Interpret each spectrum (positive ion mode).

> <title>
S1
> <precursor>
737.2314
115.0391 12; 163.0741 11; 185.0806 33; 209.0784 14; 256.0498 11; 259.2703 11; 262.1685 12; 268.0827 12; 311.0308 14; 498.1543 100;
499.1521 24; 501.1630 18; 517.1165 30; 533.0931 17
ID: By mass alone: 115.0391 C5H7O3+. Formula: undetermined. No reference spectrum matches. It comes off at 121 s.

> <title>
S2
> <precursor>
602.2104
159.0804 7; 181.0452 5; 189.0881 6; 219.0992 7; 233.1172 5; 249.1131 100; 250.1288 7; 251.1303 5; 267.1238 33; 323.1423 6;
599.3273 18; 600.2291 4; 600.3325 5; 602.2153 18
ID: Tentative formulas, best first: C25H37N3O12P+ (85% of fragment height). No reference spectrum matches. It comes off at 153 s.

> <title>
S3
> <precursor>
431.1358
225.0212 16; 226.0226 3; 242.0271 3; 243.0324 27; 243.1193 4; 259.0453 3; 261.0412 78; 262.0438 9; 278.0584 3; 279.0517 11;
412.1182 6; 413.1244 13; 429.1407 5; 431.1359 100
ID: Reads as iron adduct ion (FeC18H31O8+). It comes off at 174 s.

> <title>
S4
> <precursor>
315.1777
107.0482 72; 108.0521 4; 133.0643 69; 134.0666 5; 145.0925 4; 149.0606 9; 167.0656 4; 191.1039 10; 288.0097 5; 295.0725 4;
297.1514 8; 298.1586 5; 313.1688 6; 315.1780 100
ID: Formula: undetermined. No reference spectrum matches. It comes off at 183 s.

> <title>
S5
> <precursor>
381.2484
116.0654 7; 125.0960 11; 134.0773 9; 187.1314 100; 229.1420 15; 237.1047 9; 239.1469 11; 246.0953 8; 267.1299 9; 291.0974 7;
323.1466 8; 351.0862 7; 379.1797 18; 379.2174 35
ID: By mass alone: 125.0960 C8H13O+. Formula: undetermined. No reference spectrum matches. It comes off at 196 s.

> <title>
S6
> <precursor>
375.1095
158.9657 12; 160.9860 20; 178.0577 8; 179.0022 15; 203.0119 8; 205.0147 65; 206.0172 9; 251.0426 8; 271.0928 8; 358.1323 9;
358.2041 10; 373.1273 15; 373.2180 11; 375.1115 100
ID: Formula: undetermined. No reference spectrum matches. It comes off at 199 s.

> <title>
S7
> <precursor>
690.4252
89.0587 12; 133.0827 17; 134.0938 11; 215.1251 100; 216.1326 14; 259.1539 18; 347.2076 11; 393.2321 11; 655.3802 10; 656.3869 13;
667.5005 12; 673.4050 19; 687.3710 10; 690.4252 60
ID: Ion formula C31H64NO15+; adduct and structure open. This scan alone may not settle the call. It comes off at 229 s.

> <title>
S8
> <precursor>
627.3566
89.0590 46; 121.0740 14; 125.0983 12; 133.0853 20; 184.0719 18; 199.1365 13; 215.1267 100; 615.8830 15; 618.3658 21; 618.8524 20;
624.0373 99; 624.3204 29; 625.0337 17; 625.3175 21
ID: By mass alone: 133.0853 C6H13O3+, 89.0590 C4H9O2+. Commonly read as 133.0853 (polyethylene glycol unit), 89.0590 (polyethylene glycol unit), though other structures fit. Formula: undetermined. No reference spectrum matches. It comes off at 240 s.

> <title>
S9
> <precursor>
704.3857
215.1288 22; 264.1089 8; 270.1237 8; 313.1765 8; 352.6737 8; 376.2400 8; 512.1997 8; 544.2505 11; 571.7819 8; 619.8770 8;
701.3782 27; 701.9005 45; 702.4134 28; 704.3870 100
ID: Formula: undetermined. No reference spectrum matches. It comes off at 243 s.

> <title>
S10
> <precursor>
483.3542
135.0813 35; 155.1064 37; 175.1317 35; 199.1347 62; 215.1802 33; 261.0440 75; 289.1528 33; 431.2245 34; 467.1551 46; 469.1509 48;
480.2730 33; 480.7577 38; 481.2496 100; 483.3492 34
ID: Ion formula C24H51O9+; adduct and structure open. This scan alone may not settle the call. Much of the strong signal is not assigned to this ion. It comes off at 253 s.

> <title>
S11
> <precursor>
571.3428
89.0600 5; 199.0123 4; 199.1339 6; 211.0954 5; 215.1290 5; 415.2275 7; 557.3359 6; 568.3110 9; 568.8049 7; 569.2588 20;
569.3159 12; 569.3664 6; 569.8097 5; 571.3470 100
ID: By mass alone: 89.0600 C4H9O2+. Commonly read as 89.0600 (polyethylene glycol unit), though other structures fit. Formula: undetermined. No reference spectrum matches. It comes off at 267 s.

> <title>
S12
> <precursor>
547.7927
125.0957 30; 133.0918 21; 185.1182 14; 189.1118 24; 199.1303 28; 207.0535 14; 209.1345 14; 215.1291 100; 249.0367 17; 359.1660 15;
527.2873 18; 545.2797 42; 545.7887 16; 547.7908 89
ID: By mass alone: 125.0957 C8H13O+. Formula: undetermined. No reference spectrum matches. It comes off at 272 s.

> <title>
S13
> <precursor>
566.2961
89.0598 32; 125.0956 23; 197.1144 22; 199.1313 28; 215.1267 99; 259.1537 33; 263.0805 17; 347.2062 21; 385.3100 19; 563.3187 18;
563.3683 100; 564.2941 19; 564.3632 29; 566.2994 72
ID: By mass alone: 125.0956 C8H13O+, 89.0598 C4H9O2+. Commonly read as 89.0598 (polyethylene glycol unit), though other structures fit. Formula: undetermined. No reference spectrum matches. It comes off at 274 s.

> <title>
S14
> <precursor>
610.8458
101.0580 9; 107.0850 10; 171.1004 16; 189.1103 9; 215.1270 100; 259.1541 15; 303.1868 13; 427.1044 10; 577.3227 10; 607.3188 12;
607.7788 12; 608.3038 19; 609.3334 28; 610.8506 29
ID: By mass alone: 107.0850 C8H11+. Formula: undetermined. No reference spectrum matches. It comes off at 276 s.

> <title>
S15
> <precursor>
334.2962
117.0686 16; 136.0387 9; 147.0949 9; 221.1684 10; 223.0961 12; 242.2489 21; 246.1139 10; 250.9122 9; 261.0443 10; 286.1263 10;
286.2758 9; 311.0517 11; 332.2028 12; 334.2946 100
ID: Ion formula probably C18H40NO4+. This scan alone may not settle the call. It comes off at 281 s.

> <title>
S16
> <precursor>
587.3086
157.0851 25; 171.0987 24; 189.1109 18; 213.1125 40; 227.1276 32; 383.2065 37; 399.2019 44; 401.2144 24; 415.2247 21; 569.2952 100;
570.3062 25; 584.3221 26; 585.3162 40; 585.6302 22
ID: Precursor loses H2O to 569.2952. Formula: undetermined. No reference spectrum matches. It comes off at 285 s.

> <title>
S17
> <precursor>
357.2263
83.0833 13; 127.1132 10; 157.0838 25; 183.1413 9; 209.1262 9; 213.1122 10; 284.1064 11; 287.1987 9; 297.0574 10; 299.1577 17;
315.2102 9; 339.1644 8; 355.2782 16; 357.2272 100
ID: Ion formula probably C19H33O6+. This scan alone may not settle the call. It comes off at 307 s.

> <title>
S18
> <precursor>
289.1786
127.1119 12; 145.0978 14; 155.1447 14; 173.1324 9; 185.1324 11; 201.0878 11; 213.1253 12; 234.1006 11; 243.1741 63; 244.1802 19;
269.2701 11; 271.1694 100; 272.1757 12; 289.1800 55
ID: Tentative formulas, best first: C18H25O3+ (50% of fragment height). Assuming C18H25O3+: peaks explained: 271.1694 C18H23O2+, 243.1741 C17H23O+, 185.1324 C14H17+, 173.1324 C13H17+, 127.1119 C8H15O+. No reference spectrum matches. It comes off at 308 s.

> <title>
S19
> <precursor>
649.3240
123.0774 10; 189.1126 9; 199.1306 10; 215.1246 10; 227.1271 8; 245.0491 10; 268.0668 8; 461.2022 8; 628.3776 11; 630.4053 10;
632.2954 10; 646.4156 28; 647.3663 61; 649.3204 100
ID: Precursor loses NH3 to 632.2954. Formula: undetermined. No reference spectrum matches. It comes off at 315 s.

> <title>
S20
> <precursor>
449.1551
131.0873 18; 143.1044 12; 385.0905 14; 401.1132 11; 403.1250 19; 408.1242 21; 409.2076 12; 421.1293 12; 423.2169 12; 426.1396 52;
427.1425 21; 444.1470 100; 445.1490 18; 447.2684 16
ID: Formula: undetermined. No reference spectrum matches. It comes off at 316 s.

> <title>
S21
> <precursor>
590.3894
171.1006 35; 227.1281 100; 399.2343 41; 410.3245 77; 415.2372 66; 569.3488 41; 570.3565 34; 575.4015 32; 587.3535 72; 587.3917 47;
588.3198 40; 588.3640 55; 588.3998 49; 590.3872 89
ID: Ion formula probably C30H56NO10+. Much of the strong signal is not assigned to this ion. It comes off at 329 s.

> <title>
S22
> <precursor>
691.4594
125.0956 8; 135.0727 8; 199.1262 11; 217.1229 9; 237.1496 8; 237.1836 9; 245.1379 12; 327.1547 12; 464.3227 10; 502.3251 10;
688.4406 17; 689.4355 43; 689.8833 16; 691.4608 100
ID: By mass alone: 125.0956 C8H13O+. Formula: undetermined. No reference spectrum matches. It comes off at 332 s.

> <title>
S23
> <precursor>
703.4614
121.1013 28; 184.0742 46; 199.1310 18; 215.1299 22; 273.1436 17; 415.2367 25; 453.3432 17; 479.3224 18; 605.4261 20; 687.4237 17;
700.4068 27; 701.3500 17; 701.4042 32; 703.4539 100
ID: By mass alone: 121.1013 C9H13+. Formula: undetermined. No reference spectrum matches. It comes off at 342 s.

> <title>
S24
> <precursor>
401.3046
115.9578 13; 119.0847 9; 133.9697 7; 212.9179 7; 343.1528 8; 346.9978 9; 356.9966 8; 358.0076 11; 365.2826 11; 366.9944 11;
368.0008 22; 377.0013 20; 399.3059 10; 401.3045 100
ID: Ion formula probably C26H41O3+. It comes off at 346 s.

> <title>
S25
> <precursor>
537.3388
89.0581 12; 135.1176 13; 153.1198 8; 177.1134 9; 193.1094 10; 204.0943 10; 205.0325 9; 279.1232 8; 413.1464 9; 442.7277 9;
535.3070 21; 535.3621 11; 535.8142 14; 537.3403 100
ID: Ion formula probably C30H49O8+. This scan alone may not settle the call. It comes off at 358 s.

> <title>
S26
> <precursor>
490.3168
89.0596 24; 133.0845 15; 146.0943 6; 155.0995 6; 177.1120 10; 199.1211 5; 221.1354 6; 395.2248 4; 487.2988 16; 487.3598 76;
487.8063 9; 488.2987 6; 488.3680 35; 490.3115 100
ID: By mass alone: 89.0596 C4H9O2+. Commonly read as 89.0596 (polyethylene glycol unit), though other structures fit. Formula: undetermined. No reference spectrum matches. It comes off at 379 s.

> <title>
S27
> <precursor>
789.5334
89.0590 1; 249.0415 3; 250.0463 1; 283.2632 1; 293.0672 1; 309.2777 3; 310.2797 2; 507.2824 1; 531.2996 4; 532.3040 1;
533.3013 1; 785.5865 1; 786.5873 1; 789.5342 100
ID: By mass alone: 89.0590 C4H9O2+. Commonly read as 89.0590 (polyethylene glycol unit), though other structures fit. Formula: undetermined. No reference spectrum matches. It comes off at 445 s.

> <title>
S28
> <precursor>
918.6729
89.0588 4 C4H9O2+; 133.0848 6 C6H13O3+; 311.2940 100 C20H39O2+; 312.2999 23; 915.6013 36; 916.6058 23; 918.6709 44 C46H96NO16+ (precursor)
ID: Ion formula probably C46H96NO16+. It comes off at 469 s.
Chance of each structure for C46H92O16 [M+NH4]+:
CCCCCCCCCCCCCCCCCC(=O)OCCOCCOCCOCCOCCOCCOCCOCCOCCOCCOCCOCCOCCOCCO 36%
something else 64%

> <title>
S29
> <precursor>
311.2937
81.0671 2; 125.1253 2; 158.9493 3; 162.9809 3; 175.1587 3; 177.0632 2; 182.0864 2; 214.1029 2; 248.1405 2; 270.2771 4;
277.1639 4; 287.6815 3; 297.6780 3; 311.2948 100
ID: Ion formula C20H39O2+; adduct and structure open. This scan alone may not settle the call. It comes off at 483 s.
